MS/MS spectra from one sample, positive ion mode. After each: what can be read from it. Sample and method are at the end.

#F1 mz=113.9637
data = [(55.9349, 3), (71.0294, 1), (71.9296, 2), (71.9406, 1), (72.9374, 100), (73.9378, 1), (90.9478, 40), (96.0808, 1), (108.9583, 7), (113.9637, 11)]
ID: Likely iron adduct ion: FeC2H4NO+. Eluted at 205 s.

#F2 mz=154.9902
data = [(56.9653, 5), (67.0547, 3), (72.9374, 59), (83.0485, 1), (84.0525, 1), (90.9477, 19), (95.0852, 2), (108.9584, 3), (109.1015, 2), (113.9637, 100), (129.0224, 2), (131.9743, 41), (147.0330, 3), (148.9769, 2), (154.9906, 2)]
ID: Reads as inorganic or metal-containing ion. Eluted at 209 s.

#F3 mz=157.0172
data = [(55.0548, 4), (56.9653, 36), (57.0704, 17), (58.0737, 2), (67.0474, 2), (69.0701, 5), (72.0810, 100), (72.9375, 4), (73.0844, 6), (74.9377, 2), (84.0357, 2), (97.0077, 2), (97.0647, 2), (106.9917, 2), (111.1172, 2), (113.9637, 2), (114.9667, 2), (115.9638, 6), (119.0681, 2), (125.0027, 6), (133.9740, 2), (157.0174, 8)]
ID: Reads as inorganic or metal-containing ion. A better scan would help confirm this. Eluted at 195 s.

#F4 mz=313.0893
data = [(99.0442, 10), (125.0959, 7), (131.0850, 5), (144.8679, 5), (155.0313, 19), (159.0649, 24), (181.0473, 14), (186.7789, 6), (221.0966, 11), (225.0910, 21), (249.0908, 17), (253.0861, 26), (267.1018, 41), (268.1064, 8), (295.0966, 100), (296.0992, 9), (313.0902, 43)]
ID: C12H18NaO8+; most likely C12H18O8 as [M+Na]+. No structure assigned. Some main peaks are unassigned, so the spectrum may be mixed. Eluted at 210 s.

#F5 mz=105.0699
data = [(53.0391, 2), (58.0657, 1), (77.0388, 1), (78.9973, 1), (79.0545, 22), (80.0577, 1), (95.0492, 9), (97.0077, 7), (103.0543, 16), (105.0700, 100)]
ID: Ion formula C8H9+; adduct and structure open. Eluted at 214 s.

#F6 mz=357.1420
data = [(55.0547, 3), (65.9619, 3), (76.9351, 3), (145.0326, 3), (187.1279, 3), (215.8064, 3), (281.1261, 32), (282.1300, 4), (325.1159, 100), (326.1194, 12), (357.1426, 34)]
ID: C17H22N2NaO5+; most likely C17H22N2O5 as [M+Na]+. No structure assigned. Eluted at 215 s.
Fragment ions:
357.1426 precursor
325.1159 C16H18N2NaO4+ (loss of CH4O)
281.1261 C15H18N2NaO2+ (loss of C2H4O3)

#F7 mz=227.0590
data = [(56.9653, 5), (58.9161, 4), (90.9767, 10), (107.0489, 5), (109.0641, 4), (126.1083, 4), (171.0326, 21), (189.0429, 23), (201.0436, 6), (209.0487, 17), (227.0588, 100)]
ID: Reads as metal adduct ion. A better scan would help confirm this. Eluted at 194 s.

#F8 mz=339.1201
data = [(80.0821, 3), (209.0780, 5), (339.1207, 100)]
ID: Best ion formula, uncertain: C18H20NaO5+. A better scan would help confirm this. Eluted at 194 s.
Fragment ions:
339.1207 precursor
209.0780 C9H14NaO4+

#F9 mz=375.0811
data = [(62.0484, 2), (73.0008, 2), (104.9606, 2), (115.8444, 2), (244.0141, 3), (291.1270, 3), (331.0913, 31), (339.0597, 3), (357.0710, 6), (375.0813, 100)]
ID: Neutral losses: H2O to 357.0710, CO2 to 331.0913. Eluted at 202 s.

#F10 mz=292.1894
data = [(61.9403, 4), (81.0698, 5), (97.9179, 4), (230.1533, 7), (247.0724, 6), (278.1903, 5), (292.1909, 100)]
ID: Best ion formula, uncertain: C17H26NO3+. Possibly formed in the source. Eluted at 198 s.

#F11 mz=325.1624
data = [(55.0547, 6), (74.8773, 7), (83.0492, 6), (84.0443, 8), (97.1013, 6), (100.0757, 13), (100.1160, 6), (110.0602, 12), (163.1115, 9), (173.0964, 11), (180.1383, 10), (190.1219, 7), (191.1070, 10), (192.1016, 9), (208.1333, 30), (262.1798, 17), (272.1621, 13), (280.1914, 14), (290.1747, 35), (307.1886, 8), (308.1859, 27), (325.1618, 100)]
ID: Best ion formula, uncertain: C15H26NaO6+. A better scan would help confirm this. Eluted at 205 s.

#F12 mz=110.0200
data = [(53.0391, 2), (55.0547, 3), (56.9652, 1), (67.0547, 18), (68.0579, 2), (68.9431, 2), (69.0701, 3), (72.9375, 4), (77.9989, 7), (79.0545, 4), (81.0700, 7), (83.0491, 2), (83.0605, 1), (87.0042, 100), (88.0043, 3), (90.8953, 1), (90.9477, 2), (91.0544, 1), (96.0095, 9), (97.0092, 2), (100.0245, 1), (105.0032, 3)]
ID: Not annotated. Eluted at 206 s.

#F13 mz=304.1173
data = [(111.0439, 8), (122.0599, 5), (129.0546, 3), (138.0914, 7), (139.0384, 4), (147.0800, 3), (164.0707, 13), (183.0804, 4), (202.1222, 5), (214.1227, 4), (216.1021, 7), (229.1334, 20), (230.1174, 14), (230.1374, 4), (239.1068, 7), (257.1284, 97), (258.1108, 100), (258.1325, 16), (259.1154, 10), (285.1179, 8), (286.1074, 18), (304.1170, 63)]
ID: Neutral losses: H2O to 286.1074, CH2O2 to 258.1108, C2H2O3 to 230.1174. Fragments with one fitting formula: 138.0914 C8H12NO+, 122.0599 C7H8NO+, 111.0439 C6H7O2+. Eluted at 199 s.

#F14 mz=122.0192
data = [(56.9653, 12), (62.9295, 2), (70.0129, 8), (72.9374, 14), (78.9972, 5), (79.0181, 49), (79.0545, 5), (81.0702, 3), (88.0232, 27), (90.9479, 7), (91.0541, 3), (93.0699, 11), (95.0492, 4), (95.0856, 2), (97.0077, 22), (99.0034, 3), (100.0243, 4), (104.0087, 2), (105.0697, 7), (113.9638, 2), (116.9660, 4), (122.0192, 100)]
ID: Unassigned. Eluted at 213 s.

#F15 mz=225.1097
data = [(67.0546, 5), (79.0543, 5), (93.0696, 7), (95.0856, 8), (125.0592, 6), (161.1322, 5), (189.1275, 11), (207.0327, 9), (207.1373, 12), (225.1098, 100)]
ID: Best ion formula, uncertain: C10H18NaO4+. A better scan would help confirm this. Eluted at 214 s.

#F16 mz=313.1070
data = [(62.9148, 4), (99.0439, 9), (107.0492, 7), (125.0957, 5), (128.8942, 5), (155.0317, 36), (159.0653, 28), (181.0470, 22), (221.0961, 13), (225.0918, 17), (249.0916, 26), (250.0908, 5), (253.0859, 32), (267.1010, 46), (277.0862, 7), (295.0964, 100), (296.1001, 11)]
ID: C18H17O5+; most likely C18H16O5 as [M+H]+. No structure assigned. Eluted at 209 s.
Fragment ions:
295.0964 C18H15O4+ (loss of H2O)
277.0862 C18H13O3+ (loss of 2 H2O)
267.1010 C17H15O3+ (loss of CH2O2)
253.0859 C16H13O3+ (loss of C2H4O2)
249.0916 C17H13O2+ (loss of CH2O2 + H2O)
225.0918 C15H13O2+ (loss of C3H4O3)
221.0961 C16H13O+ (loss of C2H4O4)
159.0653 C7H11O4+
107.0492 C7H7O+
99.0439 C5H7O2+

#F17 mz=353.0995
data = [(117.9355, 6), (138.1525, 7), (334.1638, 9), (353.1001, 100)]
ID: Ion formula C18H18NaO6+; adduct and structure open. Another ion of the same compound would help confirm this. Eluted at 196 s.

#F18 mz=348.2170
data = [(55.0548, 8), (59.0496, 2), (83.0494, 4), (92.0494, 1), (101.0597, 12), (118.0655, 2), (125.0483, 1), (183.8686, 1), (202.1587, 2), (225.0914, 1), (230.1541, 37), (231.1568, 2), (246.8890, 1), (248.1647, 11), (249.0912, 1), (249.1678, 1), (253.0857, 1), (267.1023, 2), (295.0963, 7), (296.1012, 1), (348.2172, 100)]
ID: Best ion formula, uncertain: C20H30NO4+. Eluted at 209 s.
Ranked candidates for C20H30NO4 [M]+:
O=C(O)CCCCCCCC=Cc1cccc[n+]1CCCCC(=O)O (in silico): 13%
O=C(O)CCCCCCCC=Cc1ccc[n+](CCCCC(=O)O)c1 (in silico): 4%
something else: 83%
Fragment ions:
348.2172 precursor
248.1647 C15H22NO2+
230.1541 C15H20NO+
202.1587 C14H20N+
118.0655 C8H8N+
101.0597 C5H9O2+
83.0494 C5H7O+
59.0496 C3H7O+
55.0548 C4H7+

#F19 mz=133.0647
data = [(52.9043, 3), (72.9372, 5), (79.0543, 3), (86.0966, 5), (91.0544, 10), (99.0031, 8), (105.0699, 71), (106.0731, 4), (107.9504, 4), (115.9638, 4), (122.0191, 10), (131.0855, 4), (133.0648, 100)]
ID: Ion formula C9H9O+; adduct and structure open. A better scan would help confirm this. Eluted at 201 s.
Fragment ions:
133.0648 precursor
105.0699 C8H9+ (loss of CO)
91.0544 C7H7+ (loss of C2H2O)

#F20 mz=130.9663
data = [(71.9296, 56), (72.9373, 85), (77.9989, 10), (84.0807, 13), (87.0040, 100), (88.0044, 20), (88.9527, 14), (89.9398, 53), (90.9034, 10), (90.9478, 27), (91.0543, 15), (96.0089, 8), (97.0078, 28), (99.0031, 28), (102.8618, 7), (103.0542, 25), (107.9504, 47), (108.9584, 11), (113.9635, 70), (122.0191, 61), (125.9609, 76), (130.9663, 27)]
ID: Likely iron adduct ion: FeC2H5NO2+. Eluted at 199 s.

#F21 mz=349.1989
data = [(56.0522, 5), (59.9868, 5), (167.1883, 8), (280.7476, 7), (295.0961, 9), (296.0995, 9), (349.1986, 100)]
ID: Best ion formula, uncertain: C18H30NaO5+. Another ion of the same compound would help confirm this. Eluted at 212 s.

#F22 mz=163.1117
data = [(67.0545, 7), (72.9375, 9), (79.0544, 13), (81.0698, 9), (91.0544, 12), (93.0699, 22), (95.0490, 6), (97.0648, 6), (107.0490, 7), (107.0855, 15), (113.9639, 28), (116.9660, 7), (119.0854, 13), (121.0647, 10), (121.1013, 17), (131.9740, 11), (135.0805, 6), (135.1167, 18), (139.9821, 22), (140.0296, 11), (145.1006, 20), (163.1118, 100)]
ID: Ion formula C11H15O+; adduct and structure open. Eluted at 210 s.
Fragment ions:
163.1118 precursor
145.1006 C11H13+ (loss of H2O)
135.1167 C10H15+ (loss of CO)
135.0805 C9H11O+ (loss of C2H4)
121.1013 C9H13+ (loss of C2H2O)
121.0647 C8H9O+ (loss of C3H6)
119.0854 C9H11+ (loss of C2H4O)
107.0855 C8H11+ (loss of C3H4O)
107.0490 C7H7O+ (loss of C4H8)
97.0648 C6H9O+ (loss of C5H6)
95.0490 C6H7O+ (loss of C5H8)
93.0699 C7H9+ (loss of C4H6O)
91.0544 C7H7+ (loss of C4H8O)
81.0698 C6H9+ (loss of C5H6O)
79.0544 C6H7+ (loss of C5H8O)
67.0545 C5H7+ (loss of C6H8O)

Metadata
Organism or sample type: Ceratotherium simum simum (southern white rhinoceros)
MS platform: Q Exactive
Extract: methanol-water (1:1)
Setting: zoo
Health: healthy
Sex: female
Method: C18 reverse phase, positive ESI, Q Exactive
Material: feces
Latitude and longitude as deposited: 32.88 N, 117.23 W
Study: SD Zoo - Rhino fecal samples 2019
Keywords: Rhino, fecal
Repository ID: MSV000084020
